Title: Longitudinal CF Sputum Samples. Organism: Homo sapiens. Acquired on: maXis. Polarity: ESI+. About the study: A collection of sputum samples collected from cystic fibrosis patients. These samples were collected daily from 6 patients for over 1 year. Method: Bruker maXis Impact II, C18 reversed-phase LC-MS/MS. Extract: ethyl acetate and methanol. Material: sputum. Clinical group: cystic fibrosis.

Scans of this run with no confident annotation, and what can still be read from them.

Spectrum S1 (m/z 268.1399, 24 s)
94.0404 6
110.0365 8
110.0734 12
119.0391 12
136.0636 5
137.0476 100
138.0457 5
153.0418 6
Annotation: No confident formula. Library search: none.

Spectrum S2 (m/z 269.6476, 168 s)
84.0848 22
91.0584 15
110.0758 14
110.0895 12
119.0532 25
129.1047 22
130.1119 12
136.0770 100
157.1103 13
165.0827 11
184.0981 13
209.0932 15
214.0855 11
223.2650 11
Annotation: No confident formula. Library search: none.

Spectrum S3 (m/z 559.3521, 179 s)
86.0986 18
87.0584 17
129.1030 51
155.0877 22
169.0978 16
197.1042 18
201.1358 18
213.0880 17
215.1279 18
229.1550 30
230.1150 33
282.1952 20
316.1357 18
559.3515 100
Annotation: Low-mass fragments fit 129.1030 C6H13N2O+. No confident formula. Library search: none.

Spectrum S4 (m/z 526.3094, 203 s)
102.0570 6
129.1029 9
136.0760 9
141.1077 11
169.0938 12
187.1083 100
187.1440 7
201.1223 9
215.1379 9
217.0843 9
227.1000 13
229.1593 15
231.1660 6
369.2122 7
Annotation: Low-mass fragments fit 136.0760 C8H10NO+, 129.1029 C6H13N2O+. No confident formula. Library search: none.

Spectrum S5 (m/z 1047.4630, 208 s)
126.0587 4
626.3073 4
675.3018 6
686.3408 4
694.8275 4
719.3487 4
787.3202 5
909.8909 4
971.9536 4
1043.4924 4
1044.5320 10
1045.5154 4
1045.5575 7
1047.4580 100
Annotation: Ion formula probably C46H67N10O18+. Another ion of the same compound would help confirm this. Estimated probability 0.62.

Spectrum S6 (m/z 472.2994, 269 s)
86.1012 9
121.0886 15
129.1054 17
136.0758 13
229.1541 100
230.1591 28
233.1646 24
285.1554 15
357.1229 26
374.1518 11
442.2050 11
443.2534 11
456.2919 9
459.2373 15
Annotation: Low-mass fragments fit 136.0758 C8H10NO+. No confident formula. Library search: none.

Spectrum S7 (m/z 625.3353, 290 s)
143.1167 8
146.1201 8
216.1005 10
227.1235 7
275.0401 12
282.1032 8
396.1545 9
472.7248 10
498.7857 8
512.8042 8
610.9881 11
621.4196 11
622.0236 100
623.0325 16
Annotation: No confident formula. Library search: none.
